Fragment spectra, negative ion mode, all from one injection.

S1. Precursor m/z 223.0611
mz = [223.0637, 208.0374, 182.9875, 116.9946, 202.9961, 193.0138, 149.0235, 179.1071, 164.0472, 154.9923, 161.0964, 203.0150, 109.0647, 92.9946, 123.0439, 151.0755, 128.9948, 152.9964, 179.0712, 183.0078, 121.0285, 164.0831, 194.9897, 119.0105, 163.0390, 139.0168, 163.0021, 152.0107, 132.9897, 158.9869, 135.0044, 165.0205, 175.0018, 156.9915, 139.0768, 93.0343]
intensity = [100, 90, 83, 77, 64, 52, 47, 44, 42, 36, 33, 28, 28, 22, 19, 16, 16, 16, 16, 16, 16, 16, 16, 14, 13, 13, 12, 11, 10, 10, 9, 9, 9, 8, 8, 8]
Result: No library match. Formula: undetermined. The spectrum may be mixed. Eluted at 331 s. CE 40.

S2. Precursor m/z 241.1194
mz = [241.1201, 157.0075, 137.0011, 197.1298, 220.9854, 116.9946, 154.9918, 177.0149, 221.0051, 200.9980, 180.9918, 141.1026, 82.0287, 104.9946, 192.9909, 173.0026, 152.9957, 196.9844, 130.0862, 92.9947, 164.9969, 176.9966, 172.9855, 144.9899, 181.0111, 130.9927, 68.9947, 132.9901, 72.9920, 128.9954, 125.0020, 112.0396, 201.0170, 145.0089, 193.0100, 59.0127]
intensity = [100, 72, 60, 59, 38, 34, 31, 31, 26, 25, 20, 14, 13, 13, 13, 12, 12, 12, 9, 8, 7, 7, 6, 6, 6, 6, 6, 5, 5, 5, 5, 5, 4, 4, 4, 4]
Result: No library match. Formula: undetermined. The spectrum may be mixed. Eluted at 331 s. CE 40.

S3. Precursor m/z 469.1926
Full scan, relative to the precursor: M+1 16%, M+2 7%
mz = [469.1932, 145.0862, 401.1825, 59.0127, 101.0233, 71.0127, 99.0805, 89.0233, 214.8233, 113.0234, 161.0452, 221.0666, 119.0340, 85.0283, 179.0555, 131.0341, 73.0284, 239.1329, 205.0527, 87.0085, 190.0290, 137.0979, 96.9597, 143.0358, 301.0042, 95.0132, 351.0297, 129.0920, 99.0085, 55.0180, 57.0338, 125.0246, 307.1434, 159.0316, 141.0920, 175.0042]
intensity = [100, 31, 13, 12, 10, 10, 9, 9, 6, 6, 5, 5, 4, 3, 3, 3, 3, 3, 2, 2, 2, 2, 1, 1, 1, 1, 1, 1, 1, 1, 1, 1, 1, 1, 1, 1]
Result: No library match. Formula: undetermined. Neutral losses: C12H20O10 to 145.0862. Eluted at 331 s. CE 40.

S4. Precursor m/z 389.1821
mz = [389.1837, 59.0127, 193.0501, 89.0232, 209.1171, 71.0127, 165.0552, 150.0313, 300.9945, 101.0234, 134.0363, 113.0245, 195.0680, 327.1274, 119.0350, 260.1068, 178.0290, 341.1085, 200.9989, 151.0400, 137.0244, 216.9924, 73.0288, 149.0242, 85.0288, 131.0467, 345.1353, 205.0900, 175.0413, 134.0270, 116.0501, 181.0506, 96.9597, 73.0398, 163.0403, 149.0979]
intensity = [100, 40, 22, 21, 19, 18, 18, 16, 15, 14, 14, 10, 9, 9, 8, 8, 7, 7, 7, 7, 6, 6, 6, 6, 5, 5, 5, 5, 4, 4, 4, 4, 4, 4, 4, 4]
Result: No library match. Formula: undetermined. Neutral losses: C6H12O6 to 209.1171. The spectrum may be mixed. Eluted at 331 s. CE 40.

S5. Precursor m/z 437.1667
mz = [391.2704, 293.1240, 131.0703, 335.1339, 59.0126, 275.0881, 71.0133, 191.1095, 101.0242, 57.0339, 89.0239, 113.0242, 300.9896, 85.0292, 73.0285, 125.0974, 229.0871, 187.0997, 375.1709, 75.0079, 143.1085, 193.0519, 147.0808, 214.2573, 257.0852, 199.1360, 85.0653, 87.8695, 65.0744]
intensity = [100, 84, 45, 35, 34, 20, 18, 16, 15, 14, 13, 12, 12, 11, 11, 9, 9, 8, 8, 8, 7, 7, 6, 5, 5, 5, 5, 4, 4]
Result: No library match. Formula: undetermined. The spectrum may be mixed. Eluted at 331 s. CE 40.

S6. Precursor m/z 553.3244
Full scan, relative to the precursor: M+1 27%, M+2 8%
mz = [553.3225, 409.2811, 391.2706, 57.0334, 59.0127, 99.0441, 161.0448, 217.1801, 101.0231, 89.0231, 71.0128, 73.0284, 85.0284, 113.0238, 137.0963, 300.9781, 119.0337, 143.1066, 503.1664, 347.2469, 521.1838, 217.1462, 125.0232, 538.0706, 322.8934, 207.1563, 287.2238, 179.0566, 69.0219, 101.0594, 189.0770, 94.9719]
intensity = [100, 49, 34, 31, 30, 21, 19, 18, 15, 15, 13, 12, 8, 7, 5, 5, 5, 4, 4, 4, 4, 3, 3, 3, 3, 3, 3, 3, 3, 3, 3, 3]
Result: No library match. Candidate ion formulas, none certain: C27H45N4O8- (92% of fragment height). Eluted at 332 s. CE 40.

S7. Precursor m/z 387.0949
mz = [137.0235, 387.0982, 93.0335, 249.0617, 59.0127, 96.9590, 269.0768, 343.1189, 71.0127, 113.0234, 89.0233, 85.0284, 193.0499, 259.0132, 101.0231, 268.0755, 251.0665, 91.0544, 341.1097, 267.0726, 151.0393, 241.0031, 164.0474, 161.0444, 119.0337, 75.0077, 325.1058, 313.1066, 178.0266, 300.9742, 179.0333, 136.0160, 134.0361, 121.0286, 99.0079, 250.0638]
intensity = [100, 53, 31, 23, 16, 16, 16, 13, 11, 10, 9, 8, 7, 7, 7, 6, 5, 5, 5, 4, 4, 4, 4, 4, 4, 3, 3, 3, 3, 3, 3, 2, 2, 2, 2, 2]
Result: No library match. Candidate ion formulas, none certain: C17H15N4O7- (82% of fragment height). The spectrum may be mixed. Eluted at 332 s. CE 40.

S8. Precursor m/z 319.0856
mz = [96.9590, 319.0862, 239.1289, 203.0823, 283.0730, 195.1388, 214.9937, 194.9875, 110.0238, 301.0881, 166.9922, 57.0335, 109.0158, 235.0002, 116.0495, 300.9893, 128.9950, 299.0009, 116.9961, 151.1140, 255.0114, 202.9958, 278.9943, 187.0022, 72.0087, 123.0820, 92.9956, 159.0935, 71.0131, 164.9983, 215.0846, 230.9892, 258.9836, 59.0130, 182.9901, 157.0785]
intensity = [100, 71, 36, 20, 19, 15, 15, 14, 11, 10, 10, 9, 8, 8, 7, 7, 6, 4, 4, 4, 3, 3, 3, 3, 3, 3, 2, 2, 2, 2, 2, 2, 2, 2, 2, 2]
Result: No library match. Formula: undetermined. The spectrum may be mixed. Eluted at 332 s. CE 40.

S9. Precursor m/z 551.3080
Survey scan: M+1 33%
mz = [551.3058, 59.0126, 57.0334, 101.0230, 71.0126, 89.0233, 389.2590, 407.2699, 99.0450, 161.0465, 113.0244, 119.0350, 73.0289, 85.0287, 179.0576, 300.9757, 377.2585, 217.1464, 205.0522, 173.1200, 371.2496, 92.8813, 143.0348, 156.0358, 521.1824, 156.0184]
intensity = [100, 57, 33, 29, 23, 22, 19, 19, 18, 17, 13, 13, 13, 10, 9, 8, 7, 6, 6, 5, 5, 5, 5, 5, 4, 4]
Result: Best ion formula, uncertain: C26H47O12-. This ion alone may not settle the call. Eluted at 332 s. CE 40.
Peak formulas, by exact mass: 551.3058 C26H47O12- (precursor); 143.0348 C6H7O4-; 119.0350 C4H7O4-; 113.0244 C5H5O3-; 101.0230 C4H5O3-; 99.0450 C5H7O2-; 89.0233 C3H5O3-; 85.0287 C4H5O2-; 73.0289 C3H5O2-; 71.0126 C3H3O2-; 59.0126 C2H3O2-; 57.0334 C3H5O-

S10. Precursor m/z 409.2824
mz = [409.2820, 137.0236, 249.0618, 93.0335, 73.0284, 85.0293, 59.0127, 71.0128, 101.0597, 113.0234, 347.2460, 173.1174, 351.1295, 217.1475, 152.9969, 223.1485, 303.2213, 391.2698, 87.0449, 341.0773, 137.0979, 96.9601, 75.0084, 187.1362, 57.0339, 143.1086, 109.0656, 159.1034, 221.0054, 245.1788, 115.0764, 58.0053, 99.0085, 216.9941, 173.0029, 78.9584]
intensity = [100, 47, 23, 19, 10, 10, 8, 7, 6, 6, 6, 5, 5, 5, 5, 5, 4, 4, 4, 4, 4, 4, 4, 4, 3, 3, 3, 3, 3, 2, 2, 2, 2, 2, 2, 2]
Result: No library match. Formula: undetermined. The spectrum may be mixed. Eluted at 332 s. CE 40.

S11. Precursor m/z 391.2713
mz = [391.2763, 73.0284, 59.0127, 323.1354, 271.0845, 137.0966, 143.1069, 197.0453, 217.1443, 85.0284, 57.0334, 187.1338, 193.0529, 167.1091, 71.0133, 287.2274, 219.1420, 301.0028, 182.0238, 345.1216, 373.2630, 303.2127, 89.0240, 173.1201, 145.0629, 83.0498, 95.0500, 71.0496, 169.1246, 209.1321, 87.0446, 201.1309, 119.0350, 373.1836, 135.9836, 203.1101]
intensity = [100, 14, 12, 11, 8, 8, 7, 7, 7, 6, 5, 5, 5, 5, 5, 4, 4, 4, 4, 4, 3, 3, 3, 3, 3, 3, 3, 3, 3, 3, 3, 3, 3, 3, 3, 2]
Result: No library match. Formula: undetermined. The spectrum may be mixed. Eluted at 332 s. CE 40.

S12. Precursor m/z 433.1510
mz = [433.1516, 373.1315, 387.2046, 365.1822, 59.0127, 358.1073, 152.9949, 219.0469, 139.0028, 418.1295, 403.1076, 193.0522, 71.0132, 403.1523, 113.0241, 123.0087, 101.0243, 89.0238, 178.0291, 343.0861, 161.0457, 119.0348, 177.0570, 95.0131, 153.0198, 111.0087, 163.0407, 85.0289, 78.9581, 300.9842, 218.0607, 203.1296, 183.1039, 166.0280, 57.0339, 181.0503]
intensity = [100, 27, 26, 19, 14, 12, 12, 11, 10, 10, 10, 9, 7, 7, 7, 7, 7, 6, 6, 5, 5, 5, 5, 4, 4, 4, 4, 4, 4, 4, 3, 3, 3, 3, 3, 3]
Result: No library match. Formula: undetermined. The spectrum may be mixed. Eluted at 332 s. CE 40.

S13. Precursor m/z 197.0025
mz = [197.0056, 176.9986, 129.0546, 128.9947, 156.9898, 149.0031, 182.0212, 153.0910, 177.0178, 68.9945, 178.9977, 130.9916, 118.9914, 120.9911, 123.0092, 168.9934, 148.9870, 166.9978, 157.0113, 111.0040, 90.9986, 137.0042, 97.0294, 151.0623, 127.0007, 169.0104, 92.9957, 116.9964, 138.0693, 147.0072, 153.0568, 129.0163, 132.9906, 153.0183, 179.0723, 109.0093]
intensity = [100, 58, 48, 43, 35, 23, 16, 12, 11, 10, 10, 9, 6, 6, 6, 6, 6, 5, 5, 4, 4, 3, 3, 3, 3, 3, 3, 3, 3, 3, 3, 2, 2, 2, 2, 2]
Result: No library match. Formula: undetermined. The spectrum may be mixed. Eluted at 332 s. CE 40.

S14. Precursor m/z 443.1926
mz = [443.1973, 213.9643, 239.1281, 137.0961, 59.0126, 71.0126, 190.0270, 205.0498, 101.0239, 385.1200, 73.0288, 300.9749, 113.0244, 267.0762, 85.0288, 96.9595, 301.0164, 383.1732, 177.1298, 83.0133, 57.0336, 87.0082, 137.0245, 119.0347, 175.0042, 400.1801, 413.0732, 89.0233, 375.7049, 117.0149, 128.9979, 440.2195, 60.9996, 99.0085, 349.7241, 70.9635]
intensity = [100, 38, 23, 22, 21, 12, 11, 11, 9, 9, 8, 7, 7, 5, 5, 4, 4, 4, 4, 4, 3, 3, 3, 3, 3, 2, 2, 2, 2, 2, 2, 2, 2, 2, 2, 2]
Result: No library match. Formula: undetermined. The spectrum may be mixed. Eluted at 332 s. CE 40.

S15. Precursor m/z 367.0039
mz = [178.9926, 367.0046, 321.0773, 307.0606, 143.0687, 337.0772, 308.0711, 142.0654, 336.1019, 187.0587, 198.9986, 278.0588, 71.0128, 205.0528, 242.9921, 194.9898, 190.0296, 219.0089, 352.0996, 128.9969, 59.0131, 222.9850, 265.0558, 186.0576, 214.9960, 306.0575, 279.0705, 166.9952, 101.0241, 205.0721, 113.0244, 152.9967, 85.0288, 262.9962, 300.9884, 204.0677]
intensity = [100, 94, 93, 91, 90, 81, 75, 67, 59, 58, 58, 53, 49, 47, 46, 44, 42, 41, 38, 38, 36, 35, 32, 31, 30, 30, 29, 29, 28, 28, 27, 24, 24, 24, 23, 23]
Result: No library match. Formula: undetermined. The spectrum may be mixed. Eluted at 333 s. CE 40.

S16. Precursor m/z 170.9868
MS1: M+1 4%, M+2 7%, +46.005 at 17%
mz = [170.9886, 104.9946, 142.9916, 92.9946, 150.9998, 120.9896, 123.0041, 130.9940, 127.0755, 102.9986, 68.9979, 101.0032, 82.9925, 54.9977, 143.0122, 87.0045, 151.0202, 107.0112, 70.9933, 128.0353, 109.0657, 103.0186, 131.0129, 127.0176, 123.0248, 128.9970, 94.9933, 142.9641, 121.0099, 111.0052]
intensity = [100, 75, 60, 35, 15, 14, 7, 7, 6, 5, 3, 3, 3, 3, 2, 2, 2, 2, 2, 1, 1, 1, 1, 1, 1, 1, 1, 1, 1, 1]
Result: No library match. Formula: undetermined. Neutral losses: CO to 142.9916. Eluted at 333 s. CE 40.

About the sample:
Sample origin: Triticum aestivum
Mass spectrometer: Thermo Q Exactive HF-X Orbitrap
Run details: method: negative polarity, C18; extract: 80% methanol; material: grain; strain: Zhoumai 22; sample source: wheat grains; chromatography: Reversed phase; Thermo Hypersil GOLD C18 (100 x 2.1mm, 1.9um)
Data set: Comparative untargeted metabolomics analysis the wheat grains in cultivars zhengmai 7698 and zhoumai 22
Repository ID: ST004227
